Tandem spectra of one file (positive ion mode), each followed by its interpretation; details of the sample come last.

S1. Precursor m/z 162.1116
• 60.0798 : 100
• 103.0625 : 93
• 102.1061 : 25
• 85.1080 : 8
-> Ion formula probably C7H16NO3+. A better scan would help confirm this. Eluted at 135 s.
Peak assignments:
60.0798 C3H10N+ (loss of C4H6O3)

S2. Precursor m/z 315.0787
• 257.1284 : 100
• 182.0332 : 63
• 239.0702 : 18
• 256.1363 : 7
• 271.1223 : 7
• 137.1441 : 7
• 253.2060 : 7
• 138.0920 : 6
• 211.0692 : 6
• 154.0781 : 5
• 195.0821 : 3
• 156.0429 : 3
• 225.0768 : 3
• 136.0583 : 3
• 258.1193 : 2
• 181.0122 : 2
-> Ion formula C10H16N2NaO8+; adduct and structure open. A better scan would help confirm this. Some main peaks are unassigned, so the spectrum may be mixed. Eluted at 135 s.

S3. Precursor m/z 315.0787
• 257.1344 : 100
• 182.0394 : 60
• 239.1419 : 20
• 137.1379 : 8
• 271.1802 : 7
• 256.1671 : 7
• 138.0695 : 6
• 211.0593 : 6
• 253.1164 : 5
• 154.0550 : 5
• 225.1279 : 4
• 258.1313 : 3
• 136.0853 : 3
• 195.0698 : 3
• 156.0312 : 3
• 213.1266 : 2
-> Ion formula probably C10H16N2NaO8+. A better scan would help confirm this. Some main peaks are unassigned, so the spectrum may be mixed. Eluted at 136 s.

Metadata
Organism or sample type: Homo sapiens
Acquired on: LTQ Orbitrap Velos (Thermo Scientific)
Material: maternal plasma
Title: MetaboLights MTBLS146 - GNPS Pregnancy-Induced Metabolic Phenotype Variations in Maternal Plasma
Tags: Homo sapiens
